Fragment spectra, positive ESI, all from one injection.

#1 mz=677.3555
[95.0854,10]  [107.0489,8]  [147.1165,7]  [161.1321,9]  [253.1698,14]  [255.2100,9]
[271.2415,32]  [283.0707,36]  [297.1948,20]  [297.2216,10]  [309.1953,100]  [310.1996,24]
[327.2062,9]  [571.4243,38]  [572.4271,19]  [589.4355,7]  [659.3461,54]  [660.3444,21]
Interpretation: Precursor loses H2O to 659.3461. By mass alone: 161.1321 C12H17+, 147.1165 C11H15+, 107.0489 C7H7O+, 95.0854 C7H11+. No confident formula. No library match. Elutes at 507 s.

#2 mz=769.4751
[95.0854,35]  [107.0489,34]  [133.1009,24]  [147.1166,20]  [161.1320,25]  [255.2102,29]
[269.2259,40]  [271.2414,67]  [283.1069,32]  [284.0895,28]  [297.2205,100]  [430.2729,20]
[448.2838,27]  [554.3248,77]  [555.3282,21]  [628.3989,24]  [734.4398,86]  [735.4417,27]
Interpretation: Best ion formula, uncertain: C43H71NaO8P+. Another ion of the same compound would help confirm this. Confidence 0.77. Elutes at 507 s.
Annotated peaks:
95.0854 C7H11+
107.0489 C7H7O+
133.1009 C10H13+
147.1166 C11H15+
161.1320 C12H17+
255.2102 C19H27+
269.2259 C20H29+
271.2414 C20H31+
283.1069 C12H21NaO4P+
297.2205 C21H29O+

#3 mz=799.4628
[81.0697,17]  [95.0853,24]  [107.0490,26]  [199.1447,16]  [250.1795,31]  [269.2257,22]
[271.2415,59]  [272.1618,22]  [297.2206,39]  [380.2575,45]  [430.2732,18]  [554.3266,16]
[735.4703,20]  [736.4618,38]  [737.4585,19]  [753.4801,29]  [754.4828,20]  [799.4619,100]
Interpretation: By mass alone: 107.0490 C7H7O+, 95.0853 C7H11+, 81.0697 C6H9+. No confident formula. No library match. Elutes at 508 s.

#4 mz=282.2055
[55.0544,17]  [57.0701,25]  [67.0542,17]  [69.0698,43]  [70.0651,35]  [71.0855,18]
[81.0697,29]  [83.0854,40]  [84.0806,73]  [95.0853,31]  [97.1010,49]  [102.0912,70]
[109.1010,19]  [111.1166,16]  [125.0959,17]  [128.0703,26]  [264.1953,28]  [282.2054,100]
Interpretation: [M+H]+ of C16H27NO3; a weak lead is CC=CCCCCC(=O)C(C)C(=O)N1CCCC1CO or something close to it. Likely class: Pyrrolidines. Confidence 0.67. Elutes at 511 s.
Annotated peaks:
55.0544 C4H7+
57.0701 C4H9+
67.0542 C5H7+
69.0698 C5H9+
70.0651 C4H8N+
71.0855 C5H11+
81.0697 C6H9+
83.0854 C6H11+ loss of C10H17NO3
84.0806 C5H10N+ loss of C11H18O3
95.0853 C7H11+ loss of C9H17NO3
97.1010 C7H13+ loss of C9H15NO3
102.0912 C5H12NO+ loss of C11H16O2
109.1010 C8H13+ loss of C8H15NO3
111.1166 C8H15+ loss of C8H13NO3
125.0959 C8H13O+ loss of C8H15NO2
128.0703 C6H10NO2+ loss of C10H18O
264.1953 C16H26NO2+ loss of H2O
282.2054 precursor
Chance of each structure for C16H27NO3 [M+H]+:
CC=CCCCCC(=O)C(C)C(=O)N1CCCC1CO 0.21
something else 0.79

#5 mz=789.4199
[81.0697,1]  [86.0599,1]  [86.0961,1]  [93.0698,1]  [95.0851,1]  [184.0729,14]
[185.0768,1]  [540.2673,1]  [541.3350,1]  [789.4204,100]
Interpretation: By mass alone: 86.0961 C5H12N+, 86.0599 C4H8NO+. No confident formula. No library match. Elutes at 512 s.

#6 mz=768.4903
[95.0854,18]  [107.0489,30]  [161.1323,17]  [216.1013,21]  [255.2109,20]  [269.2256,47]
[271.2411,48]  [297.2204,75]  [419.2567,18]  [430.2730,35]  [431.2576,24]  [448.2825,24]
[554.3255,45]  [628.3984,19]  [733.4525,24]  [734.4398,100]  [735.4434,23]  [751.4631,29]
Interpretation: Precursor loses NH3 to 751.4631, H2O + NH3 to 733.4525. By mass alone: 161.1323 C12H17+, 107.0489 C7H7O+, 95.0854 C7H11+. No confident formula. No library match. Elutes at 512 s.

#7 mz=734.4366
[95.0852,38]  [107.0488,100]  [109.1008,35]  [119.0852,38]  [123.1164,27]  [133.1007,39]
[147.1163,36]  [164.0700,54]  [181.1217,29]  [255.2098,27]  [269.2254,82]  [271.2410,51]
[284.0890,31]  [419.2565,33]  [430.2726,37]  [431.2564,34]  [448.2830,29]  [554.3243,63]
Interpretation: By mass alone: 147.1163 C11H15+, 133.1007 C10H13+, 123.1164 C9H15+, 119.0852 C9H11+, 109.1008 C8H13+, 107.0488 C7H7O+, 95.0852 C7H11+. No confident formula. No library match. Elutes at 512 s.

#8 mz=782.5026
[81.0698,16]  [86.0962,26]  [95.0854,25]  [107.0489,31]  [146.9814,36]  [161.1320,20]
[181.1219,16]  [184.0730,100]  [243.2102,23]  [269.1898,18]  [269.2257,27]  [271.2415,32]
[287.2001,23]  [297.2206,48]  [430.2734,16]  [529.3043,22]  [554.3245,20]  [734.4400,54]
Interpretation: By mass alone: 161.1320 C12H17+, 107.0489 C7H7O+, 95.0854 C7H11+, 86.0962 C5H12N+, 81.0698 C6H9+. No confident formula. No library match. Elutes at 514 s.

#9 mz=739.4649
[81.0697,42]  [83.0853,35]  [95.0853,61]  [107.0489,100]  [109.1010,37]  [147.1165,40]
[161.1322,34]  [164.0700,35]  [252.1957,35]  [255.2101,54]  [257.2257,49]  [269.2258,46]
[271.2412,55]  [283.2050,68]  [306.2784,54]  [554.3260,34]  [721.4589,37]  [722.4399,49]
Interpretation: Best ion formula, uncertain: C39H73KO8P+. Another ion of the same compound would help confirm this. Confidence 0.77. Elutes at 517 s.
Annotated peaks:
81.0697 C6H9+
83.0853 C6H11+
95.0853 C7H11+
107.0489 C7H7O+
109.1010 C8H13+
147.1165 C11H15+
161.1322 C12H17+
255.2101 C19H27+
257.2257 C19H29+
269.2258 C20H29+
271.2412 C20H31+
283.2050 C20H27O+

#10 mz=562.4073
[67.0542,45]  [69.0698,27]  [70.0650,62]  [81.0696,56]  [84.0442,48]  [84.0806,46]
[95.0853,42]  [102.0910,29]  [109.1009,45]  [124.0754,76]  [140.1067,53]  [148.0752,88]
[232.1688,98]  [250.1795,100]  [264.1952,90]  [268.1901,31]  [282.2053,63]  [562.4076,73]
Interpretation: By mass alone: 140.1067 C8H14NO+, 124.0754 C7H10NO+, 109.1009 C8H13+, 102.0910 C5H12NO+, 95.0853 C7H11+, 84.0806 C5H10N+, 84.0442 C4H6NO+, 81.0696 C6H9+, 70.0650 C4H8N+, 69.0698 C5H9+, 67.0542 C5H7+. Often a marker: 84.0806 (lysine or pipecolate immonium), 84.0442 (glutamate or glutamine fragment), 70.0650 (proline immonium); isomers are possible. Candidate ion formulas, none certain: C33H56NO6+ (97% of fragment height). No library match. Elutes at 519 s.

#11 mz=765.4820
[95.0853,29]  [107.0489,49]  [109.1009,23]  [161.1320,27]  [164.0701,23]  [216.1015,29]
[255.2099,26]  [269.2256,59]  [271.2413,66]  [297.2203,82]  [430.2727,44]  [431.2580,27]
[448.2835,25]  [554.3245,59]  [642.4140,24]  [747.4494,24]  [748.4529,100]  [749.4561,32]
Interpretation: Best ion formula, uncertain: C41H75KO8P+. Another ion of the same compound would help confirm this. Confidence 0.57. Elutes at 520 s.
Annotated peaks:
95.0853 C7H11+
107.0489 C7H7O+
109.1009 C8H13+
161.1320 C12H17+
255.2099 C19H27+
269.2256 C20H29+
271.2413 C20H31+
297.2203 C21H29O+
642.4140 C37H64KO4P+•

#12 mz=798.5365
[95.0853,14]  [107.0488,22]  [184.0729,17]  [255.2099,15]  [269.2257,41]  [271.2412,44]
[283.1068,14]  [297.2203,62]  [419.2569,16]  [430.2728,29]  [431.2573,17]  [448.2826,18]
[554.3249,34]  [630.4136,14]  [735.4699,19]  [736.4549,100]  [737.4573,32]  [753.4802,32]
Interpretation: Precursor loses C2H7N to 753.4802. By mass alone: 107.0488 C7H7O+, 95.0853 C7H11+. No confident formula. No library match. Elutes at 523 s.

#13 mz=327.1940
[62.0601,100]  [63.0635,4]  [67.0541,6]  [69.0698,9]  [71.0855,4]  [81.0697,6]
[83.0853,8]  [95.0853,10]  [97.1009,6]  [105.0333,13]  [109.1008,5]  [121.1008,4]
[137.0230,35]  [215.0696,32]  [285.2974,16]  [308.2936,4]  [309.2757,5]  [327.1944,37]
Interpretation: Ion formula C21H27O3+; adduct and structure open. Elutes at 523 s.

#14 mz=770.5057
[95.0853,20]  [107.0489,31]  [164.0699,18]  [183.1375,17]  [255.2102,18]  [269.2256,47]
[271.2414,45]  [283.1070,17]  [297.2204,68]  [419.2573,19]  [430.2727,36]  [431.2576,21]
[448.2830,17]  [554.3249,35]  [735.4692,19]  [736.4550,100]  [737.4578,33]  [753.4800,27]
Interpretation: Precursor loses NH3 to 753.4800, H2O + NH3 to 735.4692. By mass alone: 107.0489 C7H7O+, 95.0853 C7H11+. No confident formula. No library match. Elutes at 525 s.

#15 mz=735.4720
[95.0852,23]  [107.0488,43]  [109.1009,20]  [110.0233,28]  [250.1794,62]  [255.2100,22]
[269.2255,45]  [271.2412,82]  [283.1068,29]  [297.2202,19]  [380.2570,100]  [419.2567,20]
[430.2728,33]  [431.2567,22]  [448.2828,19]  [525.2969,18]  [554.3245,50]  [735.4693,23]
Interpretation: By mass alone: 110.0233 C5H4NO2+, 109.1009 C8H13+, 107.0488 C7H7O+, 95.0852 C7H11+. Candidate ion formulas, none certain: C47H63N2O5+ (100% of fragment height). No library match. Elutes at 527 s.

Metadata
Organism listed for the study: Alternaria
MS platform: Q Exactive
Method: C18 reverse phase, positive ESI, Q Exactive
Material: fungal culture extract
Extract: ethyl acetate
Time: 3 weeks
Study: Chemical and Genetic Fungal Diversity
MassIVE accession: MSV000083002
